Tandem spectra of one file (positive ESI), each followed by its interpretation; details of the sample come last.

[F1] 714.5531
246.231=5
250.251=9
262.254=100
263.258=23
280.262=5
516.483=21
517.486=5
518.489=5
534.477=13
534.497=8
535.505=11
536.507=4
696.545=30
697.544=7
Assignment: A weak lead: HexCer 34:2;O3, C40H75NO9, [M+H]+. (p = 0.50). Retention 3.8 min. Energy setting: 20.
Peak assignments: 696.545 C40H74NO8+ loss of H2O | 535.505 C35H67O3+ loss of C5H9NO6 | 534.477 C30H64NO6+ loss of C10H12O3 | 516.483 C34H62NO2+ loss of C6H14O7 | 280.262 C18H34NO+ | 262.254 C18H32N+ | 250.251 C17H32N+

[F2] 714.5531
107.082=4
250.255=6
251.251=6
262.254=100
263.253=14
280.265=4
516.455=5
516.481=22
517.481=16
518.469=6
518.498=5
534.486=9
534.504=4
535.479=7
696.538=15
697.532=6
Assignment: A weak lead: HexCer 34:2;O3, C40H75NO9, [M+H]+. (p = 0.63). Retention 3.8 min. Energy setting: 20.
Peak assignments: 697.532 C40H73O9+ loss of NH3 | 696.538 C40H74NO8+ loss of H2O | 534.504 C38H64N+ loss of C2H12O9 | 534.486 C34H64NO3+ loss of C6H12O6 | 518.498 C34H64NO2+ loss of C6H12O7 | 518.469 C37H60N+ loss of C3H16O9 | 516.481 C34H62NO2+ loss of C6H14O7 | 280.265 C18H34NO+ | 262.254 C18H32N+ | 250.255 C17H32N+

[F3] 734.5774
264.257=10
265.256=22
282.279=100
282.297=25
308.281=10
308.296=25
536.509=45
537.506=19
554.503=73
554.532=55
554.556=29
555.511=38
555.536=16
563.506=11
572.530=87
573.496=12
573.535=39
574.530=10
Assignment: Likely the lipid HexCer 34:0;O4 (C40H79NO10, [M+H]+). (p = 0.76). Retention 3.8 min. Energy setting: 20.
Peak assignments: 572.530 C34H70NO5+ loss of C6H10O5 | 555.511 C38H67O2+ loss of C2H13NO8 | 554.556 C35H72NO3+ loss of C5H8O7 | 554.532 C38H68NO+ loss of C2H12O9 | 537.506 C38H65O+ loss of C2H15NO9 | 536.509 C34H66NO3+ loss of C6H14O7 | 308.296 C20H38NO+ | 282.279 C18H36NO+

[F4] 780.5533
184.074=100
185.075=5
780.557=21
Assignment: Ion C44H79NO8P+, likely [M+H]+ of C44H78NO8P; structure open. This scan alone may not settle the call. (p = 0.88). Retention 3.8 min. Energy setting: 20.

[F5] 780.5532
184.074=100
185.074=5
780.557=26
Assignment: Ion C44H79NO8P+, likely [M+H]+ of C44H78NO8P; structure open. Class: Glycerophospholipids. This scan alone may not settle the call. (p = 0.88). Retention 3.8 min. Energy setting: 20.

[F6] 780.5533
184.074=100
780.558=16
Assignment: Ion C44H79NO8P+, likely [M+H]+ of C44H78NO8P; structure open. Class: Glycerophospholipids. (p = 0.88). Retention 3.9 min. Energy setting: 20.
Peak assignments: 780.558 precursor | 184.074 C5H15NO4P+

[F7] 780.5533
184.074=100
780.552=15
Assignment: Ion C44H79NO8P+, likely [M+H]+ of C44H78NO8P; structure open. (p = 0.82). Retention 3.9 min. Energy setting: 20.

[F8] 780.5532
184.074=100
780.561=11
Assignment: Ion C44H79NO8P+, likely [M+H]+ of C44H78NO8P; structure open. Class: Glycerophospholipids. (p = 0.82). Retention 3.9 min. Energy setting: 20.

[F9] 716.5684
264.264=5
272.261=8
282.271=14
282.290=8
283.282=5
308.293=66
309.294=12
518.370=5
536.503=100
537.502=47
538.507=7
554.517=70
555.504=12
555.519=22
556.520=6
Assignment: Ion C40H78NO9+, likely [M+H]+ of C40H77NO9; structure open. (p = 0.80). Retention 3.9 min. Energy setting: 20.
Peak assignments: 555.504 C34H67O5+ loss of C6H11NO4 | 554.517 C34H68NO4+ loss of C6H10O5 | 537.502 C38H65O+ loss of C2H13NO8 | 536.503 C34H66NO3+ loss of C6H12O6 | 518.370 C27H52NO8+ loss of C13H26O | 308.293 C20H38NO+ | 272.261 C16H34NO2+

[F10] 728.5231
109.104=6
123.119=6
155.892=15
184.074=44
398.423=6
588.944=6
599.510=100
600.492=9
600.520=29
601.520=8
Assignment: Best ion formula, uncertain: C40H75NO8P+. Retention 3.9 min. Energy setting: 20.

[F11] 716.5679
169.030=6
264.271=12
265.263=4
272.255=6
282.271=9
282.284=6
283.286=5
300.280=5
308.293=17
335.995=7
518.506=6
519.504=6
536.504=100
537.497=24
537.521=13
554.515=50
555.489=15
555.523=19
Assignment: Ion C40H78NO9+, likely [M+H]+ of C40H77NO9; structure open. (p = 0.78). Retention 3.9 min. Energy setting: 20.
Peak assignments: 554.515 C34H68NO4+ loss of C6H10O5 | 537.521 C35H69O3+ loss of C5H9NO6 | 536.504 C34H66NO3+ loss of C6H12O6 | 308.293 C20H38NO+ | 272.255 C16H34NO2+ | 264.271 C18H34N+

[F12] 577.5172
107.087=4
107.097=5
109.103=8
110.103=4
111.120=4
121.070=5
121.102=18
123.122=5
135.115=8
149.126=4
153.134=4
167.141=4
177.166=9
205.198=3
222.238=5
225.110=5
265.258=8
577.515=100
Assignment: Ion C37H69O4+, likely [M+H-H2O]+ of C37H70O5; structure open. Retention 3.9 min. Energy setting: 20.

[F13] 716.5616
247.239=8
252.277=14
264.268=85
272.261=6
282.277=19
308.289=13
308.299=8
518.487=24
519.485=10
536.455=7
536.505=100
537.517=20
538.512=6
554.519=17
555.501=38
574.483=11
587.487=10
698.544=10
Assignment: Ion C40H78NO9+, likely [M+H]+ of C40H77NO9; structure open. Class: Sphingolipids. (p = 0.82). Retention 3.9 min. Energy setting: 20.
Peak assignments: 587.487 C34H67O7+ loss of C6H11NO2 | 555.501 C34H67O5+ loss of C6H11NO4 | 554.519 C34H68NO4+ loss of C6H10O5 | 536.505 C34H66NO3+ loss of C6H12O6 | 536.455 C29H62NO7+ loss of C11H16O2 | 282.277 C18H36NO+ | 272.261 C16H34NO2+ | 264.268 C18H34N+ | 247.239 C18H31+

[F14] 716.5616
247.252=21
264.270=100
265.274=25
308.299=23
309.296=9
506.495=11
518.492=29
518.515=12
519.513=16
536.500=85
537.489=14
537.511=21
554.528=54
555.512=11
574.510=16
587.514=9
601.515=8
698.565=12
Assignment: Ion C40H78NO9+, likely [M+H]+ of C40H77NO9; structure open. Class: Sphingolipids. (p = 0.79). Retention 3.9 min. Energy setting: 20.
Peak assignments: 601.515 C39H69O4+ loss of CH9NO5 | 574.510 C33H68NO6+ loss of C7H10O3 | 555.512 C38H67O2+ loss of C2H11NO7 | 554.528 C38H68NO+ loss of C2H10O8 | 537.489 C34H65O4+ loss of C6H13NO5 | 536.500 C34H66NO3+ loss of C6H12O6 | 519.513 C35H67O2+ loss of C5H11NO7 | 518.492 C34H64NO2+ loss of C6H14O7 | 506.495 C33H64NO2+ | 264.270 C18H34N+

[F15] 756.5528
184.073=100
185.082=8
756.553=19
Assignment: Ion C42H79NO8P+, likely [M+H]+ of C42H78NO8P; structure open. Class: Glycerophospholipids. (p = 0.97). Retention 4.0 min. Energy setting: 20.
Peak assignments: 756.553 precursor | 185.082 C9H13O4+ | 184.073 C5H15NO4P+

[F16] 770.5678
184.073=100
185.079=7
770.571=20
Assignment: Ion C43H81NO8P+, likely [M+H]+ of C43H80NO8P; structure open. This scan alone may not settle the call. (p = 0.81). Retention 4.1 min. Energy setting: 20.
Peak assignments: 770.571 precursor | 185.079 C9H13O4+ | 184.073 C5H15NO4P+

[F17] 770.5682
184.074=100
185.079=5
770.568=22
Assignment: Ion C43H81NO8P+, likely [M+H]+ of C43H80NO8P; structure open. Class: Glycerophospholipids. (p = 0.83). Retention 4.1 min. Energy setting: 20.

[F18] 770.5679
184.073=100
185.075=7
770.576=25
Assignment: Best ion formula, uncertain: C43H81NO8P+. (p = 0.51). Retention 4.1 min. Energy setting: 20.
Peak assignments: 770.576 precursor | 184.073 C5H15NO4P+

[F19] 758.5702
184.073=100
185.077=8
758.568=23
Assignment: A weak lead: PC 34:2, C42H80NO8P, [M+H]+. (p = 0.54). Retention 4.1 min. Energy setting: 20.
Peak assignments: 758.568 precursor | 184.073 C5H15NO4P+

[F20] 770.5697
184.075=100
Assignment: Ion C43H81NO8P+, likely [M+H]+ of C43H80NO8P; structure open. Class: Glycerophospholipids. (p = 0.82). Retention 4.1 min. Energy setting: 20.

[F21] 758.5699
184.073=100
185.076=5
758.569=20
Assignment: A weak lead: PC 34:2, C42H80NO8P, [M+H]+. (p = 0.54). Retention 4.2 min. Energy setting: 20.
Peak assignments: 758.569 precursor | 184.073 C5H15NO4P+

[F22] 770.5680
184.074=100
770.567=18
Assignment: Best ion formula, uncertain: C43H81NO8P+. Class: Glycerophospholipids. (p = 0.87). Retention 4.2 min. Energy setting: 20.

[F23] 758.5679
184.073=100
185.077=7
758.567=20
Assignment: Likely the lipid PC 34:2 (C42H80NO8P, [M+H]+). (p = 0.70). Retention 4.2 min. Energy setting: 20.
Peak assignments: 758.567 precursor | 184.073 C5H15NO4P+

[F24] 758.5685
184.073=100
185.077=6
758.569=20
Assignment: A weak lead: PC 34:2, C42H80NO8P, [M+H]+. (p = 0.54). Retention 4.2 min. Energy setting: 20.
Peak assignments: 758.569 precursor | 184.073 C5H15NO4P+

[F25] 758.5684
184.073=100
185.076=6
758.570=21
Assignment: A weak lead: PC 34:2, C42H80NO8P, [M+H]+. (p = 0.55). Retention 4.2 min. Energy setting: 20.
Peak assignments: 758.570 precursor | 184.073 C5H15NO4P+

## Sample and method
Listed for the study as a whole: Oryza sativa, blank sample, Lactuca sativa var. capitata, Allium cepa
Mass spectrometer: Waters Xevo G2 Q-Tof
Sample metadata: organism: Allium cepa; tissue: bulb
Dataset: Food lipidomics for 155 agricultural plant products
